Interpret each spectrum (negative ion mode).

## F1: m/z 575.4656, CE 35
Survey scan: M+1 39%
{281.2471, 999} (C18H33O2-), {293.2108, 555} (C18H29O3-), {575.4652, 555} (C36H63O5- precursor), {279.2315, 161} (C18H31O2-), {311.2213, 108} (C18H31O4-), {275.2001, 107} (C18H27O2-), {295.2262, 92} (C18H31O3-), {171.1017, 68} (C9H15O3-), {211.1327, 31}
Ion formula probably C36H63O5-. Class: Fatty Acyls. Confidence 0.84. Observed at 4.2 min.

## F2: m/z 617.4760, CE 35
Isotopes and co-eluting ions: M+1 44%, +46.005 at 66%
{573.4503, 999}, {279.2317, 855}, {293.2107, 439}, {311.2216, 409}, {337.2370, 330}, {281.2472, 316}, {297.2426, 262}, {253.2160, 235}, {551.4662, 155}, {211.1329, 111} (C12H19O3-), {604.1411, 66}, {309.2029, 63}, {269.2105, 61}, {319.2255, 61}, {496.7590, 61}, {558.3258, 59}, {116.9074, 58}, {264.8013, 56}, {132.0884, 55}, {535.1072, 54}
Likely formula C36H68O6 ([M+Na-2H]-, ion C36H66NaO6-). Class: Fatty Acyls. Another ion of the same compound would help confirm this. Confidence 0.82. Observed at 4.1 min.

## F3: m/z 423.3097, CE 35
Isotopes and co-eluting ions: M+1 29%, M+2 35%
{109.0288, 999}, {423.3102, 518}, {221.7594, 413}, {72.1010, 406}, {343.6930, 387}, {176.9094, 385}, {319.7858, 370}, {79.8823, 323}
Ion formula probably C25H43O5-. This scan alone may not settle the call. Much of the strong signal is not assigned to this ion. Observed at 4.1 min.

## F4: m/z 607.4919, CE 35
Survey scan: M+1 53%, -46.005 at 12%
{311.2213, 999} (C18H31O4-), {295.2628, 639} (C19H35O2-), {607.4926, 616} (C37H67O6- precursor), {293.2112, 138} (C18H29O3-), {254.7114, 132}, {211.1319, 127} (C12H19O3-), {464.7957, 114}, {271.8575, 106}, {122.0042, 106}, {213.8045, 97}, {296.3286, 87}
Ion formula probably C37H67O6-. Confidence 0.54. Observed at 4.2 min.

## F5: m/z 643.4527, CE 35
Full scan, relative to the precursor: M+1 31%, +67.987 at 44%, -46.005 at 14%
{281.2473, 999}, {643.4532, 785} (C37H64NaO7- precursor), {597.4474, 596} (C36H62NaO5- (loss of CH2O2)), {575.4658, 398}, {311.2941, 374} (C20H39O2-), {293.2108, 296}, {279.2311, 235}, {275.2003, 156}, {597.4955, 148}, {445.7386, 137}, {465.2725, 135}, {597.3723, 125}, {146.8236, 111}, {361.2369, 110}, {341.9233, 106}
Ion formula probably C37H64NaO7-. Another ion of the same compound would help confirm this. Confidence 0.62. Observed at 4.2 min.

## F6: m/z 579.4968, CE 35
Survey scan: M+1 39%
{579.4963, 999} (C36H67O5- precursor), {297.2418, 830} (C18H33O3-), {299.2575, 232} (C18H35O3-), {281.2470, 153} (C18H33O2-), {279.2314, 115} (C18H31O2-), {155.1069, 45} (C9H15O2-)
Likely formula C36H68O5 ([M-H]-, ion C36H67O5-). Class: Fatty Acyls. Confidence 0.81. Observed at 4.1 min.
Ranked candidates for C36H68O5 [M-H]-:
  12-[(Z,12R)-12-hydroxyoctadec-9-enoyl]oxyoctadecanoic acid, CCCCCCC(O)CC=CCCCCCCCC(=O)OC(CCCCCC)CCCCCCCCCCC(=O)O 0.06
  10-[(E)-17-carboxyheptadec-6-en-9-yl]oxyoctadecanoic acid, CCCCCC=CCC(CCCCCCCCC(=O)O)OC(CCCCCCCC)CCCCCCCCC(=O)O 0.04
  something else 0.90

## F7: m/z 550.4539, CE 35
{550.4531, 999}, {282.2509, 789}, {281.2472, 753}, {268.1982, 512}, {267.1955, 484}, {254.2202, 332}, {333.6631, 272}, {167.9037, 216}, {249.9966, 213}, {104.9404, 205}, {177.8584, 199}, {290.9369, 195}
Ion formula probably C34H61O5-. The selected precursor is its M+1 isotope peak. Observed at 4.1 min.

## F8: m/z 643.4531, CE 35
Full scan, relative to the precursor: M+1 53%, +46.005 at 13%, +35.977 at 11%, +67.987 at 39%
{281.2475, 999}, {643.4528, 832} (C37H64NaO7- precursor), {597.4495, 519} (C36H62NaO5- (loss of CH2O2)), {575.4664, 400}, {293.2109, 392}, {279.2307, 319}, {361.2357, 295}, {354.1407, 183}, {597.3646, 181}, {311.2214, 172}, {100.9328, 161}, {345.1224, 150}, {386.0819, 150}, {147.0886, 148}, {557.2083, 148}, {236.2125, 142}
Ion formula probably C37H64NaO7-. Another ion of the same compound would help confirm this. Confidence 0.66. Observed at 4.1 min.

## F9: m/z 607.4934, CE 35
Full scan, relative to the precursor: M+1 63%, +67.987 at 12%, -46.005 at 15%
{311.2214, 999} (C18H31O4-), {607.4922, 580} (C37H67O6- precursor), {295.2627, 557} (C19H35O2-), {211.1325, 130} (C12H19O3-), {293.2134, 122} (C18H29O3-), {103.0734, 114}, {171.1021, 111} (C9H15O3-), {233.7852, 109}, {150.8793, 105}, {382.4333, 103}, {231.1400, 97} (C15H19O2-), {529.8103, 95}, {183.1040, 90}
Ion formula probably C37H67O6-. Confidence 0.54. Observed at 4.1 min.

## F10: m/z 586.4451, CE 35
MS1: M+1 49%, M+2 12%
{304.1904, 999} (C18H26NO3-), {586.4450, 164} (C36H60NO5- precursor), {260.2009, 112} (C17H26NO-), {322.2011, 93} (C18H28NO4-), {281.2474, 88} (C18H33O2-), {286.1804, 83} (C18H24NO2-), {134.0966, 59} (C9H12N-), {540.3527, 47}, {259.9614, 38}, {155.0448, 37}, {172.2108, 36}, {386.9711, 36}, {131.8557, 36}, {81.9323, 34}
Likely formula C36H61NO5 ([M-H]-, ion C36H60NO5-). Confidence 0.86. Observed at 4.2 min.

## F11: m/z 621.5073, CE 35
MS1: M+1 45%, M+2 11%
{281.2473, 999} (C18H33O2-), {575.4656, 707} (C36H63O5- (loss of C2H6O)), {621.5077, 669} (C38H69O6- precursor), {339.2524, 631} (C20H35O4-), {311.2213, 441} (C18H31O4-), {293.2108, 296} (C18H29O3-), {309.2784, 237} (C20H37O2-), {279.2317, 155} (C18H31O2-), {199.1329, 102} (C11H19O3-), {295.2263, 93} (C18H31O3-), {321.2424, 85} (C20H33O3-), {275.2006, 46} (C18H27O2-), {211.1332, 44} (C12H19O3-), {239.1645, 42} (C14H23O3-), {171.1018, 39}, {357.2627, 34}
Ion formula probably C38H69O6-. Confidence 0.79. Observed at 4.1 min.

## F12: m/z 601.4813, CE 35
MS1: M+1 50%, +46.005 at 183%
{279.2315, 999} (C18H31O2-), {601.4813, 794} (C38H65O5- precursor), {321.2420, 668} (C20H33O3-), {303.2307, 291} (C20H31O2-), {104.8982, 195}, {367.3862, 186}, {392.4180, 171}, {185.0780, 165}, {340.8947, 163}, {284.3087, 160}, {233.0987, 148}, {207.0903, 146}, {460.1452, 141}
Ion formula probably C38H65O5-. This scan alone may not settle the call. Confidence 0.71. Observed at 4.1 min.

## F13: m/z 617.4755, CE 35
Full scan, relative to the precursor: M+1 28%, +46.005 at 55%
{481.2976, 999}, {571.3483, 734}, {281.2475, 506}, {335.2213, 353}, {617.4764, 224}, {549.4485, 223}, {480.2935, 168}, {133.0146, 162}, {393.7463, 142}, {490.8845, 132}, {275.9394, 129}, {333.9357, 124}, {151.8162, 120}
Ion formula probably C36H66NaO6-. Another ion of the same compound would help confirm this. Much of the strong signal is not assigned to this ion. Observed at 4.1 min.

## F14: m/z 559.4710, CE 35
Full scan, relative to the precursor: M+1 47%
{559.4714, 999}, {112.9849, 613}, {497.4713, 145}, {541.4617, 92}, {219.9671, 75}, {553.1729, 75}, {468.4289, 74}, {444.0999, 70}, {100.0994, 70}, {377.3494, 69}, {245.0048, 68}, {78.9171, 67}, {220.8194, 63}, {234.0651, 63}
Ion formula probably C36H63O4-. Another ion of the same compound would help confirm this. Observed at 4.1 min.

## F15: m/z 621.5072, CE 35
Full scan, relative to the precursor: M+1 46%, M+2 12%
{281.2473, 999} (C18H33O2-), {282.2506, 776}, {576.4700, 673}, {340.2559, 583}, {339.2523, 519} (C20H35O4-), {312.2248, 240}, {311.2214, 219} (C18H31O4-), {293.2103, 215} (C18H29O3-), {294.2141, 166}, {309.2786, 143} (C20H37O2-), {310.2819, 138}, {279.2312, 102} (C18H31O2-), {280.2350, 99}, {296.2298, 86}, {295.2261, 82} (C18H31O3-), {114.0571, 73}, {558.4825, 67}, {171.1022, 61} (C9H15O3-), {77.0776, 56}
Likely formula C38H70O6 ([M-H]-, ion C38H69O6-). This scan alone may not settle the call. Confidence 0.73. Observed at 4.2 min.

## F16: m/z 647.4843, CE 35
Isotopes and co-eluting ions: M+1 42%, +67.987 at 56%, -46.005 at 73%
{297.2421, 999}, {647.4846, 813} (C37H68NaO7- precursor), {579.4974, 771}, {299.2576, 228} (C18H35O3-), {281.2469, 210}, {279.2309, 120}, {321.2402, 99}, {319.2229, 70} (C18H32NaO3-), {104.9126, 63}, {601.4832, 56} (C36H66NaO5- (loss of CH2O2)), {87.0346, 55}, {138.9800, 50}
Ion formula probably C37H68NaO7-. Another ion of the same compound would help confirm this. Confidence 0.57. Observed at 4.1 min.

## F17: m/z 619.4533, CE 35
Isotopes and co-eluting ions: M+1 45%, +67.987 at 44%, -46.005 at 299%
{279.2317, 999}, {281.2473, 917}, {573.4500, 885} (C34H62NaO5- (loss of CH2O2)), {337.2366, 348}, {269.2111, 328}, {311.2213, 302}, {619.4526, 298} (C35H64NaO7- precursor), {293.2110, 273}, {551.4681, 234}, {157.0863, 110} (C8H13O3-), {309.2047, 97}, {297.2418, 91}, {287.2204, 82} (C16H31O4-), {171.1020, 81} (C9H15O3-), {134.8385, 72}, {210.2685, 69}, {273.0853, 69}, {483.3023, 67}, {458.0179, 64}
Ion formula probably C35H64NaO7-. Another ion of the same compound would help confirm this. Confidence 0.85. Observed at 4.1 min.

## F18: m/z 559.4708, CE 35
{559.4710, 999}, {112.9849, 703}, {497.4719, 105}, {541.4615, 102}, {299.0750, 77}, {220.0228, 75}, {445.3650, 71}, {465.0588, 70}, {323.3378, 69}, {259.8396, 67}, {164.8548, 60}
Likely formula C36H64O4 ([M-H]-, ion C36H63O4-). The spectrum may be mixed. Observed at 4.2 min.

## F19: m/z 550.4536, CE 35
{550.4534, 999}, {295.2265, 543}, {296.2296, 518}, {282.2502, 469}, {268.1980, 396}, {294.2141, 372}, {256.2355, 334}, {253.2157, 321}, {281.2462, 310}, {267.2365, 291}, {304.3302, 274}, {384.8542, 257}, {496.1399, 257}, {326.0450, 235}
Ion formula probably C34H61O5-. The selected precursor is its M+1 isotope peak. Observed at 4.1 min.

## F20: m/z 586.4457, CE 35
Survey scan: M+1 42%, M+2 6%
{304.1903, 999} (C18H26NO3-), {586.4458, 214} (C36H60NO5- precursor), {322.2005, 182} (C18H28NO4-), {260.2007, 159} (C17H26NO-), {281.2472, 117} (C18H33O2-), {286.1802, 78} (C18H24NO2-), {304.2104, 42} (C15H30NO5-), {208.1333, 36}
Likely formula C36H61NO5 ([M-H]-, ion C36H60NO5-). Confidence 0.86. Observed at 4.1 min.

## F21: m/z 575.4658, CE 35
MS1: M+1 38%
{281.2471, 999} (C18H33O2-), {575.4653, 652} (C36H63O5- precursor), {293.2108, 565} (C18H29O3-), {279.2315, 242} (C18H31O2-), {311.2212, 162} (C18H31O4-), {295.2263, 145} (C18H31O3-), {275.2002, 83} (C18H27O2-), {171.1018, 51} (C9H15O3-), {277.2158, 32}
Ion formula probably C36H63O5-. Class: Fatty Acyls. Confidence 0.84. Observed at 4.1 min.

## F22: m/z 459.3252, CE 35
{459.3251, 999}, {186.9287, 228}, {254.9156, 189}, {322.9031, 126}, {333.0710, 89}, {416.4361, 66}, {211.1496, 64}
Ion formula probably C32H43O2-. Another ion of the same compound would help confirm this. The spectrum may be mixed. Observed at 4.1 min.

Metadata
Organism or sample type: Homo sapiens
Acquired on: Obitrap ID-X Tribrid
Sample: clinical group: deceased body donor; method: HILIC, negative ESI, metabolomics; decomposition stage: Skeletonised; material: tibial bone; time: 872 days post-mortem
Data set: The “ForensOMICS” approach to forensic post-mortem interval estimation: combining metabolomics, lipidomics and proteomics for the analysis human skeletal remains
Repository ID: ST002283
